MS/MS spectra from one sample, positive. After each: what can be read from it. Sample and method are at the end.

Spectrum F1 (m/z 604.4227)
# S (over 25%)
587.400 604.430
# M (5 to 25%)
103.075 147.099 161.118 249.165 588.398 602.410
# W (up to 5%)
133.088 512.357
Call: Neutral losses: NH3 to 587.400. Formula: undetermined. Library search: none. RT 4.0 min.

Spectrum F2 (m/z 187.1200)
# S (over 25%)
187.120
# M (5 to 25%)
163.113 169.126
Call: Composition C10H16N2Na+; not identified further. This ion alone may not settle the call. RT 4.3 min.

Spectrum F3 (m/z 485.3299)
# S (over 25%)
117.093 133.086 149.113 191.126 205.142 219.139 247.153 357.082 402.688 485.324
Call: Low-mass fragments fit 117.093 C6H13O2+. Formula: undetermined. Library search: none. RT 3.7 min.

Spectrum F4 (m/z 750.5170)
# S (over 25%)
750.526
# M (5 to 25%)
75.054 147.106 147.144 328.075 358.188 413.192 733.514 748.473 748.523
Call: Low-mass fragments fit 75.054 C2H7N2O+. Formula: undetermined. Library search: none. RT 4.3 min.

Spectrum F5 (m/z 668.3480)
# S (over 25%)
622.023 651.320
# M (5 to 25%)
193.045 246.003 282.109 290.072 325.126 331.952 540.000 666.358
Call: Ion formula probably C30H54NO15+. A better scan would help confirm this. Some main peaks are unassigned, so the spectrum may be mixed. RT 3.7 min.

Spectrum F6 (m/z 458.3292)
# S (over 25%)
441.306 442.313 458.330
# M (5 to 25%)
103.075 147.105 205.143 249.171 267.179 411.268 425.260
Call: Neutral losses: NH3 to 441.306. Formula: undetermined. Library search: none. RT 3.6 min.

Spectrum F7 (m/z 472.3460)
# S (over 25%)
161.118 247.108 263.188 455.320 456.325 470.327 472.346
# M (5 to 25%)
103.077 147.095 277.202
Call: Neutral losses: NH3 to 455.320. Low-mass fragments fit 103.077 C5H11O2+. Formula: undetermined. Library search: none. RT 3.8 min.

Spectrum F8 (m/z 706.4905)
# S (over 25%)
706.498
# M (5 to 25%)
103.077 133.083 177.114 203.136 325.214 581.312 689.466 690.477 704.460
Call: Neutral losses: NH3 to 689.466. Low-mass fragments fit 103.077 C5H11O2+. Formula: undetermined. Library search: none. RT 4.2 min.

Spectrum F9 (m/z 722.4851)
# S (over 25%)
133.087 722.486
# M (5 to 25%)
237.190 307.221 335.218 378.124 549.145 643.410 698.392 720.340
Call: Formula: undetermined. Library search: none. RT 3.9 min.

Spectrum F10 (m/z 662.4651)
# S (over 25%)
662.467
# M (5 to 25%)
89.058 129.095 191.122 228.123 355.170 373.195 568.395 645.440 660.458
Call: Neutral losses: NH3 to 645.440. Low-mass fragments fit 89.058 C4H9O2+. Often a marker: 89.058 (polyethylene glycol unit); isomers are possible. Formula: undetermined. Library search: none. RT 4.2 min.

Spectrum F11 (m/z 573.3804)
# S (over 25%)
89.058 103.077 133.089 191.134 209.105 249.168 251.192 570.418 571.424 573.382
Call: Low-mass fragments fit 103.077 C5H11O2+, 89.058 C4H9O2+. Often a marker: 89.058 (polyethylene glycol unit); isomers are possible. Formula: undetermined. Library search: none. RT 3.8 min.

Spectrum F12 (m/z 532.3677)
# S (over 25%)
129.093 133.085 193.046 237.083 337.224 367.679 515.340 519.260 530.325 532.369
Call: Ion formula probably C24H54NO11+. A better scan would help confirm this. RT 3.5 min.

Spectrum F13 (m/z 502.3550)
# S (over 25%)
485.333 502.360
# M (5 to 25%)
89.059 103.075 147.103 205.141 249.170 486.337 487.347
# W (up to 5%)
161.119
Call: Low-mass fragments fit 89.059 C4H9O2+. Formula: undetermined. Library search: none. RT 3.6 min.

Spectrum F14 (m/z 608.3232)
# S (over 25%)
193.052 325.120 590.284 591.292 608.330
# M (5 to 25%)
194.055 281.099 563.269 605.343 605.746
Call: Neutral losses: NH3 to 591.292, C2H7N to 563.269. Formula: undetermined. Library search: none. RT 3.6 min.

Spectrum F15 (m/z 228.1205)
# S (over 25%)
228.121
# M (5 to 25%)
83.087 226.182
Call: Composition C9H19NNaO4+; not identified further. This ion alone may not settle the call. RT 4.1 min.

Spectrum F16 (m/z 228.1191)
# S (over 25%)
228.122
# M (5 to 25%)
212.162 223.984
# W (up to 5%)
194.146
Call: Composition C9H19NNaO4+; not identified further. This ion alone may not settle the call. RT 3.8 min.

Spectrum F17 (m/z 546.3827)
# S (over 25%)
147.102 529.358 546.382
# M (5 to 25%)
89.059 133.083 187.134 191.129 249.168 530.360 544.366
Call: Neutral losses: NH3 to 529.358. Low-mass fragments fit 89.059 C4H9O2+. Often a marker: 89.059 (polyethylene glycol unit); isomers are possible. Formula: undetermined. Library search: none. RT 3.7 min.

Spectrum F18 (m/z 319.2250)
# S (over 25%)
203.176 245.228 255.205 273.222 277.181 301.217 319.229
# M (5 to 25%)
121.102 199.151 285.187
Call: Composition C20H31O3+; not identified further. RT 4.3 min.

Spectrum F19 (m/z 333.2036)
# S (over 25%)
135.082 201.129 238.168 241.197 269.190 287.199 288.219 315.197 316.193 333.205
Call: Ion formula probably C20H29O4+. Some main peaks are unassigned, so the spectrum may be mixed. RT 4.2 min.

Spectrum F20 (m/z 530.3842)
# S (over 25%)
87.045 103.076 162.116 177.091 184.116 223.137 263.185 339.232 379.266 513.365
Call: Ion formula probably C32H52NO5+. RT 4.1 min.

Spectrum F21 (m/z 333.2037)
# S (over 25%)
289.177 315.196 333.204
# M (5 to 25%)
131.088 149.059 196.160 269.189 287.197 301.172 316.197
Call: [M+H]+ of C20H28O4; best candidate, uncertain: Marrubiin, CC1CC2OC(=O)C3(C)CCCC(C)(C23)C1(O)CCc1ccoc1. RT 4.3 min.

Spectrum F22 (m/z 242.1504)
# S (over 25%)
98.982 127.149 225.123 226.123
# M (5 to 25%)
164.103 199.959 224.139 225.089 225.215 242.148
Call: Neutral losses: NH3 to 225.123, C6H6 to 164.103. Low-mass fragments fit 127.149 C9H19+. Formula: undetermined. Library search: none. RT 3.8 min.

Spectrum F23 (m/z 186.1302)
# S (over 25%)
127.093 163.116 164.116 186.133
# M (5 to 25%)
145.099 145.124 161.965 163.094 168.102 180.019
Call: Formula: undetermined. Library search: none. RT 3.6 min.

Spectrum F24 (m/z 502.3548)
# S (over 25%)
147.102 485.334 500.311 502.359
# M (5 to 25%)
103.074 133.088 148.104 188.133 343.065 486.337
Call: Ion formula probably C23H52NO10+. This spectrum alone may not be enough to confirm it. RT 3.7 min.

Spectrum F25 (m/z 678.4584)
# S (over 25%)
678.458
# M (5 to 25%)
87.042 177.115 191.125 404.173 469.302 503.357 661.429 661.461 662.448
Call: Neutral losses: NH3 to 661.429. Formula: undetermined. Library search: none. RT 3.8 min.

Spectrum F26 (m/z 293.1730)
# S (over 25%)
247.171 [C16H23O2+ loss of CH2O2] 248.168 293.171 [C17H25O4+ precursor]
# M (5 to 25%)
131.088 189.096 211.147 [C16H19+ loss of CH6O4] 218.131 229.158 [C16H21O+ loss of CH2O2 + H2O] 230.163 254.040
Call: Ion formula probably C17H25O4+. RT 3.9 min.

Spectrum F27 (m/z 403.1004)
# S (over 25%)
193.049 [C10H9O4+] 237.073 [C12H13O5+] 385.094 [C20H17O8+ loss of H2O]
# M (5 to 25%)
194.056 341.068 [C18H13O7+ loss of C2H6O2] 342.075 359.075 [C18H15O8+ loss of C2H4O] 386.093
# W (up to 5%)
238.082 269.042 [C15H9O5+]
Call: Likely formula C20H18O9 ([M+H]+, ion C20H19O9+). A better scan would help confirm this. RT 4.2 min.
Ranked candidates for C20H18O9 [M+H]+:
- O=C(O)c1ccc(C(=O)OCCOC(=O)c2ccc(C(=O)OCCO)cc2)cc1, p=45%
- O=C(O)c1ccc(C(=O)OCCOCCOC(=O)c2ccc(C(=O)O)cc2)cc1, p=3%
- not listed, p=52%

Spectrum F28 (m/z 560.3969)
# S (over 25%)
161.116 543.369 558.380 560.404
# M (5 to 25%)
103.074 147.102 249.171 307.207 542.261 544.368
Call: Neutral losses: NH3 to 543.369. Formula: undetermined. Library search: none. RT 3.9 min.

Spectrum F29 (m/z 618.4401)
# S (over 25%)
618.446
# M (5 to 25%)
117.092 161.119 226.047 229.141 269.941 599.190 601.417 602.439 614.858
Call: Neutral losses: NH3 to 601.417. Formula: undetermined. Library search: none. RT 4.2 min.

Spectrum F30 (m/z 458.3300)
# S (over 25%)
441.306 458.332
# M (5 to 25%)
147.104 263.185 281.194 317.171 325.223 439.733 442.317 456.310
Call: Neutral losses: NH3 to 441.306. Formula: undetermined. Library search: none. RT 3.5 min.

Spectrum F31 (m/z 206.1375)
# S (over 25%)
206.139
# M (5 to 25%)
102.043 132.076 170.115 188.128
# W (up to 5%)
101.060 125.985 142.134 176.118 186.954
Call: [M+H]+ of C9H19NO4; best candidate, uncertain: Dexpanthenol, CC(C)(CO)C(O)C(=O)NCCCO. RT 3.8 min.

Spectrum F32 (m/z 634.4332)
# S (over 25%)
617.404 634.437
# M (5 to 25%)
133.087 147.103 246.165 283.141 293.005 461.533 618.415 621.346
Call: Neutral losses: NH3 to 617.404. Formula candidates: C33H64NO8S+, score 0.11. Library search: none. RT 3.8 min.

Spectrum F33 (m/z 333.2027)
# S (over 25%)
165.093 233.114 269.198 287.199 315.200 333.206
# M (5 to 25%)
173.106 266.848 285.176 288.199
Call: Ion formula probably C20H29O4+. A better scan would help confirm this. Some main peaks are unassigned, so the spectrum may be mixed. RT 4.0 min.

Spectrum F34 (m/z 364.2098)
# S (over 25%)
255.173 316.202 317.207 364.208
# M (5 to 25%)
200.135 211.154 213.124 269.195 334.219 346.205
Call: Ion formula probably C20H30NO5+. A better scan would help confirm this. RT 4.2 min.

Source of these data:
Acquired on: maXis
Run details: run type: blank
Dataset: skin swabs
Keywords: skin swabs, lesions
